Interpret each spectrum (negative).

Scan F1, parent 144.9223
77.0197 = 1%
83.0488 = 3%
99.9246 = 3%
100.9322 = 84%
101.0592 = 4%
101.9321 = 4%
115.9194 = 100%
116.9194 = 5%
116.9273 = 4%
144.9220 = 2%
Reads as inorganic or metal-containing ion. (p = 0.80). RT 40.5 min. Energy setting: 21.5.

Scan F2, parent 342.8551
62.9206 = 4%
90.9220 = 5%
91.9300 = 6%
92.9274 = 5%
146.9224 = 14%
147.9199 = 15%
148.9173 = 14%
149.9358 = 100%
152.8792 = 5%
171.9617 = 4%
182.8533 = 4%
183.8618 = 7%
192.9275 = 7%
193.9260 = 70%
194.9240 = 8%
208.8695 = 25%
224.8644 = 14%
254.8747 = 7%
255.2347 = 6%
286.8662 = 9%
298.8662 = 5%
Reads as inorganic or metal-containing ion. (p = 0.80). RT 40.6 min. Energy setting: 21.5.

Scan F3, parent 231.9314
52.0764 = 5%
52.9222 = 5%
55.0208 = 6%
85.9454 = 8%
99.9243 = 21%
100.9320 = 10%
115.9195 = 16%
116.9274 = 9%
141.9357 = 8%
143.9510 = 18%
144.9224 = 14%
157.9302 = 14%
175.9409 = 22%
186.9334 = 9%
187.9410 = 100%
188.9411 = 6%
Reads as inorganic or metal-containing ion. (p = 0.80). RT 40.6 min. Energy setting: 21.5.

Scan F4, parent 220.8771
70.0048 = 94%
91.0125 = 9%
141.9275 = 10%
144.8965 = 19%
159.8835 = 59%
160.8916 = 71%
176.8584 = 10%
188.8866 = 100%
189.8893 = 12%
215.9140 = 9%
Reads as inorganic or metal-containing ion. (p = 0.80). RT 40.6 min. Energy setting: 21.5.

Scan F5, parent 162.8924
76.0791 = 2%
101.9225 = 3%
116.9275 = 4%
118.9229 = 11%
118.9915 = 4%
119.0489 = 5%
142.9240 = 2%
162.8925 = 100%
Reads as inorganic or metal-containing ion. This scan alone may not settle the call. (p = 0.78). RT 40.6 min. Energy setting: 21.5.

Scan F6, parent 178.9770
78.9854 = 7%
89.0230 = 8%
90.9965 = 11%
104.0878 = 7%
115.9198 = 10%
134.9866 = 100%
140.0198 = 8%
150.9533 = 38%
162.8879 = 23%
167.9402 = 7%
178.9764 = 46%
Reads as inorganic or metal-containing ion. (p = 0.80). RT 40.6 min. Energy setting: 21.5.

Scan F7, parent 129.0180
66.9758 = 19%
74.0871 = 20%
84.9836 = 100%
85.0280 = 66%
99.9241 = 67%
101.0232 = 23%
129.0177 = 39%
Reads as inorganic or metal-containing ion. This scan alone may not settle the call. (p = 0.78) The spectrum may be mixed. RT 40.6 min. Energy setting: 21.5.

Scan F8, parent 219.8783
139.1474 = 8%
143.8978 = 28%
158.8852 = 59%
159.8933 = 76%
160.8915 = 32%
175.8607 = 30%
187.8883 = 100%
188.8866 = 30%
Reads as inorganic or metal-containing ion. (p = 0.80). RT 40.6 min. Energy setting: 21.5.

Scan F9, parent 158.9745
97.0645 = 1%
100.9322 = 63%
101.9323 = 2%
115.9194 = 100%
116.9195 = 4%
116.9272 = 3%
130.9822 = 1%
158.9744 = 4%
Reads as inorganic or metal-containing ion. (p = 0.80). RT 40.6 min. Energy setting: 21.5.

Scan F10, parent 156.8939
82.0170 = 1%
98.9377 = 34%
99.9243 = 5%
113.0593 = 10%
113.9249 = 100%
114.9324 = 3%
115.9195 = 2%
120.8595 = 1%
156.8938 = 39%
Reads as inorganic or metal-containing ion. (p = 0.80) The spectrum may be mixed. RT 40.6 min. Energy setting: 21.5.

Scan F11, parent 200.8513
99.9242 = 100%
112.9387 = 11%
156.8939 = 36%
Reads as inorganic or metal-containing ion. This scan alone may not settle the call. (p = 0.78) The spectrum may be mixed. RT 40.6 min. Energy setting: 21.5.

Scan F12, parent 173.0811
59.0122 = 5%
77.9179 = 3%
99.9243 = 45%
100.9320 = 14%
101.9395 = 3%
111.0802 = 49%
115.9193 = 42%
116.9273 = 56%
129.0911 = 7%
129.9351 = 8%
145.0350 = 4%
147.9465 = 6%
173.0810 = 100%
Reads as inorganic or metal-containing ion. (p = 0.80). RT 40.6 min. Energy setting: 21.5.

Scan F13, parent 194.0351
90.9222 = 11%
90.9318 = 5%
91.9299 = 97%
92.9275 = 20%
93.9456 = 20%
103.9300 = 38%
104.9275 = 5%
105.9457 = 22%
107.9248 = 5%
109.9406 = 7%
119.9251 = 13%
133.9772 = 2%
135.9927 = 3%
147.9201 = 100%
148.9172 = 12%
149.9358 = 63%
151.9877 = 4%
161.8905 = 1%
Reads as inorganic or metal-containing ion. (p = 0.80) The spectrum may be mixed. RT 40.6 min. Energy setting: 21.5.

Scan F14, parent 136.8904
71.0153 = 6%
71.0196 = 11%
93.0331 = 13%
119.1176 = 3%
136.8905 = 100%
Reads as inorganic or metal-containing ion. This scan alone may not settle the call. (p = 0.78). RT 40.6 min. Energy setting: 21.5.

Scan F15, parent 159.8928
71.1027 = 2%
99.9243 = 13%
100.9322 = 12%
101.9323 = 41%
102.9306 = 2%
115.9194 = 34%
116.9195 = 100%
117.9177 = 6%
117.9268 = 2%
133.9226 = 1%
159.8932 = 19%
Reads as inorganic or metal-containing ion. (p = 0.80) The spectrum may be mixed. RT 40.6 min. Energy setting: 21.5.

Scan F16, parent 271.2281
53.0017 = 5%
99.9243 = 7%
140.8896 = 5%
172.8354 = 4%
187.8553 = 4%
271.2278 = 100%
Tentative composition C16H31O3-. RT 40.6 min. Energy setting: 21.5.

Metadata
Organism or sample type: Solanum lycopersicum
Acquired on: Thermo Q Exactive Plus Orbitrap
Method: C30 reversed phase, negative mode
Treatment: hypoxia (48 h waterlogging)
Extract: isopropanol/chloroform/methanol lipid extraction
Material: roots
Strain: Moneymaker
Sample: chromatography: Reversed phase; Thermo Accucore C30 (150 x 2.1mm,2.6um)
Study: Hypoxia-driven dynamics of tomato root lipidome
